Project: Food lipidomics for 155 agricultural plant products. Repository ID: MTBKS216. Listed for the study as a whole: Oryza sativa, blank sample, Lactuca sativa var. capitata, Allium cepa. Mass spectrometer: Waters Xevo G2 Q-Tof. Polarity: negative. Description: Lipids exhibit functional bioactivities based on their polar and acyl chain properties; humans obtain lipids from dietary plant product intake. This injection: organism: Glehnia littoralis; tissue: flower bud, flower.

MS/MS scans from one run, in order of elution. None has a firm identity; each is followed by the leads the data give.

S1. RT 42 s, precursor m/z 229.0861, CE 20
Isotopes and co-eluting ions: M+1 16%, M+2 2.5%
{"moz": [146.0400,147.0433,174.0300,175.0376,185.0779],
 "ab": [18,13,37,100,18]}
Ion formula C14H13O3-; adduct and structure open. A better scan would help confirm this. Some main peaks are unassigned, so the spectrum may be mixed.

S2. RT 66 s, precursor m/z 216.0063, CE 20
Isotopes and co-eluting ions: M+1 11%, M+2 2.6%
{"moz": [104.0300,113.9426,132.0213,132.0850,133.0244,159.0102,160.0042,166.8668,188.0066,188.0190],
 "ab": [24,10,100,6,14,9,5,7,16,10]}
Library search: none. Tentative formulas, best first: C7H7NO5P- 0.71. The first would be C7H8NO5P as [M-H]-.

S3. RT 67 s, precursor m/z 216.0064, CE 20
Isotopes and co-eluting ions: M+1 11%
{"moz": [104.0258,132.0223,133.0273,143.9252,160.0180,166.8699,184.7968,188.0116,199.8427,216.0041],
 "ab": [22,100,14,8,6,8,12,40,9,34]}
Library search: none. Tentative formulas, best first: C7H7NO5P- 0.95. The first would be C7H8NO5P as [M-H]-. Neutral losses: CO to 188.0116.

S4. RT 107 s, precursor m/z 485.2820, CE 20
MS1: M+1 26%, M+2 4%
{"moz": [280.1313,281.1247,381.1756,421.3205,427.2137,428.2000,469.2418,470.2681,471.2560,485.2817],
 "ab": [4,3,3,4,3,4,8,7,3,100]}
Tentative composition C29H42O4P-. A better scan would help confirm this.

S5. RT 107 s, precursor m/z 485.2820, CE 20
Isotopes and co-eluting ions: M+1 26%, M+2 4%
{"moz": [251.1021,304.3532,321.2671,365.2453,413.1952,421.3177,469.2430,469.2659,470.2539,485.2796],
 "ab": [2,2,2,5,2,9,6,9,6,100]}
Tentative composition C29H42O4P-. A better scan would help confirm this.

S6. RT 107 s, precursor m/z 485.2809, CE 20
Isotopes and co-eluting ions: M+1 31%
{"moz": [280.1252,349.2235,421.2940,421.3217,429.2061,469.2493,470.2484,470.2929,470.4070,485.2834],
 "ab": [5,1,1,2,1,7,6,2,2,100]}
Tentative composition C29H42O4P-. A better scan would help confirm this.

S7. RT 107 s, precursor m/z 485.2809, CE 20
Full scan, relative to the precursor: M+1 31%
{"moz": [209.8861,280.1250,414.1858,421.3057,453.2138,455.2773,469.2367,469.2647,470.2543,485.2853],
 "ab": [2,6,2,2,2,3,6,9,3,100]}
Tentative composition C29H42O4P-. A better scan would help confirm this.

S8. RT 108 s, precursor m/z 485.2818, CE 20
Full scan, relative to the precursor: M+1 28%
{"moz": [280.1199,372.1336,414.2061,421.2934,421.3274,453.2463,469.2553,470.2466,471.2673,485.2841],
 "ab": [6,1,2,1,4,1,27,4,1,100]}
Tentative composition C29H42O4P-. A better scan would help confirm this.

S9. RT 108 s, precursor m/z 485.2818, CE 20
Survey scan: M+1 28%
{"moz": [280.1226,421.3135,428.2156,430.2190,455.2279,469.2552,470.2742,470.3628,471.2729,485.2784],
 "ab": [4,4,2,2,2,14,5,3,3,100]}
Tentative composition C29H42O4P-. A better scan would help confirm this.

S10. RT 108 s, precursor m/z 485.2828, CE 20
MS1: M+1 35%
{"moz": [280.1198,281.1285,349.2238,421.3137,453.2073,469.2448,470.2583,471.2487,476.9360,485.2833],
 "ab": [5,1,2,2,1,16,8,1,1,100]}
Tentative composition C29H42O4P-. A better scan would help confirm this.

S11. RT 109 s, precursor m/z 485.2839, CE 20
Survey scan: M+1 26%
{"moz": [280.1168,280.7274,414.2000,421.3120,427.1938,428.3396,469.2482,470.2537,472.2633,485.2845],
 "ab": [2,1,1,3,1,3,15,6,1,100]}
Tentative composition C29H42O4P-. A better scan would help confirm this.

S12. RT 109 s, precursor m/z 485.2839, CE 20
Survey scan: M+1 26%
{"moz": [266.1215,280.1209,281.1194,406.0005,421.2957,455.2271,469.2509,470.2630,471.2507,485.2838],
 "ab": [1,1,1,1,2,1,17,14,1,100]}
[M-H]- of C29H43O4P; best candidate, uncertain: CC(C)(C)c1cc2c(c(C(C)(C)C)c1)OP(=O)(O)Oc1c(cc(C(C)(C)C)cc1C(C)(C)C)C2. A better scan would help confirm this. Confidence 0.58.
Chance of each structure for C29H43O4P [M-H]-: 58% CC(C)(C)c1cc2c(c(C(C)(C)C)c1)OP(=O)(O)Oc1c(cc(C(C)(C)C)cc1C(C)(C)C)C2; 42% not listed
Peak formulas, by exact mass: 469.2509 C28H38O4P- (loss of CH4); 485.2838 C29H42O4P- precursor

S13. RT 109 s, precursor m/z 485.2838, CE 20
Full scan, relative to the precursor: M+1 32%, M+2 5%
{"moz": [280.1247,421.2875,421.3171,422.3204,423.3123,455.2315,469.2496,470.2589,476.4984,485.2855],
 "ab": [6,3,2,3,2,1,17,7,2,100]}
[M-H]- of C29H43O4P; best candidate, uncertain: CC(C)(C)c1cc2c(c(C(C)(C)C)c1)OP(=O)(O)Oc1c(cc(C(C)(C)C)cc1C(C)(C)C)C2. Confidence 0.60.
Chance of each structure for C29H43O4P [M-H]-: 60% CC(C)(C)c1cc2c(c(C(C)(C)C)c1)OP(=O)(O)Oc1c(cc(C(C)(C)C)cc1C(C)(C)C)C2; 40% not listed
Peak formulas, by exact mass: 280.1247 C15H21O3P-•; 469.2496 C28H38O4P- (loss of CH4); 470.2589 C28H39O4P-•; 485.2855 C29H42O4P- precursor

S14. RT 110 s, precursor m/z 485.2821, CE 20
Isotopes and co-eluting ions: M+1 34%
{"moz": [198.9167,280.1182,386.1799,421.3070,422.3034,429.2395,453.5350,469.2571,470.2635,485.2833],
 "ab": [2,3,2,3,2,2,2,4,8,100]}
Tentative composition C29H42O4P-. A better scan would help confirm this.

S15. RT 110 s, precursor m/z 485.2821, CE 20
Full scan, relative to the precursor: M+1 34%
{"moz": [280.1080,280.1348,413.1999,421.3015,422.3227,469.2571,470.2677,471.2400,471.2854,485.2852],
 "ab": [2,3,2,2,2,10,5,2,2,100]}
Tentative composition C29H42O4P-. A better scan would help confirm this.

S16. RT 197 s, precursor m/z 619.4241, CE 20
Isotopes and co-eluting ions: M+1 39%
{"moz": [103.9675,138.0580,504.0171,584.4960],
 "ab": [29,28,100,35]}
Tentative composition C36H59O8-. A better scan would help confirm this. Some main peaks are unassigned, so the spectrum may be mixed.

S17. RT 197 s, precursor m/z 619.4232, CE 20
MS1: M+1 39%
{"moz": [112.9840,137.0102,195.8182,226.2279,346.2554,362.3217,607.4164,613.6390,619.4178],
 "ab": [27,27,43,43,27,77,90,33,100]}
Tentative composition C36H59O8-. A better scan would help confirm this.

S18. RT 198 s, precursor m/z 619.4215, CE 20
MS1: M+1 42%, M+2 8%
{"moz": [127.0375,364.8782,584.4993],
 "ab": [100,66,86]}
Tentative composition C36H59O8-. Some main peaks are unassigned, so the spectrum may be mixed.

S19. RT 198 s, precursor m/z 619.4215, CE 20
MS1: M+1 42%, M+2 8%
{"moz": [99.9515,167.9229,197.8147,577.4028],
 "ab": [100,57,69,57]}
Tentative composition C36H59O8-. Some main peaks are unassigned, so the spectrum may be mixed.

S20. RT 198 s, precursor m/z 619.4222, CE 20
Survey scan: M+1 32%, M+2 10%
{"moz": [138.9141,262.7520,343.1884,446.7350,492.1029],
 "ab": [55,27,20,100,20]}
Tentative composition C36H59O8-. Some main peaks are unassigned, so the spectrum may be mixed.

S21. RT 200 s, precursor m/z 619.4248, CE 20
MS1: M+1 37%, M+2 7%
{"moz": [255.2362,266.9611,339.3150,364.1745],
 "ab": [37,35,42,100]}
Tentative composition C36H59O8-. A better scan would help confirm this. Some main peaks are unassigned, so the spectrum may be mixed.

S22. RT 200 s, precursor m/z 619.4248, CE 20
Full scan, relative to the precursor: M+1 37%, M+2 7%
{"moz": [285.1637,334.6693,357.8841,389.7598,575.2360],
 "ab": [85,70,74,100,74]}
Tentative composition C36H59O8-. A better scan would help confirm this. Some main peaks are unassigned, so the spectrum may be mixed.

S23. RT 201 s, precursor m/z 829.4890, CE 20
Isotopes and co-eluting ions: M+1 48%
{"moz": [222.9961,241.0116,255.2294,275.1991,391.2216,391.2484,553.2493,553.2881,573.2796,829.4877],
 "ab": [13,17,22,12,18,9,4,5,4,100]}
Ion formula C43H74O13P-; adduct and structure open. Likely class: Glycerophospholipids. Confidence 0.99.
Peak formulas, by exact mass: 241.0116 C6H10O8P-; 391.2484 C23H35O5-; 573.2796 C28H46O10P-; 829.4877 C43H74O13P- precursor

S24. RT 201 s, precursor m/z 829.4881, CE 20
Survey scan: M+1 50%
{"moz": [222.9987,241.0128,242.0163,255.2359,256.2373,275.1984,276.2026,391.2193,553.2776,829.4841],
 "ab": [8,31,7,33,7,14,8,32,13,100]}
Ion formula C43H74O13P-; adduct and structure open. Likely class: Glycerophospholipids. Confidence 0.99.
Peak formulas, by exact mass: 553.2776 C25H46O11P-; 829.4841 C43H74O13P- precursor

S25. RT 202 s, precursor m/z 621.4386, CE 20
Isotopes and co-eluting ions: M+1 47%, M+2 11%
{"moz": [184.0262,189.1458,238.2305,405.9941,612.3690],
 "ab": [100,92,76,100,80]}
Tentative composition C36H61O8-. A better scan would help confirm this. Some main peaks are unassigned, so the spectrum may be mixed.

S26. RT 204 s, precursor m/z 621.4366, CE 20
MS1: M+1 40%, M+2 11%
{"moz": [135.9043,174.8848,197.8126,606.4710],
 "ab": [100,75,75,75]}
Tentative composition C36H61O8-. Some main peaks are unassigned, so the spectrum may be mixed.

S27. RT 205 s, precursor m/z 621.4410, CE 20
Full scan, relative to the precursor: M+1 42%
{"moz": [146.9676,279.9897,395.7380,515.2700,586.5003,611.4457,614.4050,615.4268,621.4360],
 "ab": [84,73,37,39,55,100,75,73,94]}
Tentative composition C36H61O8-. A better scan would help confirm this. Some main peaks are unassigned, so the spectrum may be mixed.

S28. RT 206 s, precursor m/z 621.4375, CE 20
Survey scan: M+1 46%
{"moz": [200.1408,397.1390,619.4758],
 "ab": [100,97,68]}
Tentative composition C36H61O8-. Some main peaks are unassigned, so the spectrum may be mixed.

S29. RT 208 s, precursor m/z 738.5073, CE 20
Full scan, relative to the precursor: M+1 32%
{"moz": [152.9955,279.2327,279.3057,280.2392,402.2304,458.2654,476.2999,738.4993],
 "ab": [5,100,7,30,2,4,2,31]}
Ion C41H73NO8P-, likely [M-H]- of C41H74NO8P; structure open. Likely class: Glycerophospholipids. Confidence 0.99.
Peak formulas, by exact mass: 152.9955 C3H6O5P-; 279.2327 C18H31O2-; 279.3057 C20H39-; 738.4993 C41H73NO8P- precursor

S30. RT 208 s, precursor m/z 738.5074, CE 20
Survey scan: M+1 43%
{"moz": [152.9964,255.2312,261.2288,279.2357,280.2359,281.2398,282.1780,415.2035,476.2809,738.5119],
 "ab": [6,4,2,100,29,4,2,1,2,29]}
Ion formula C41H73NO8P-; adduct and structure open. A better scan would help confirm this.
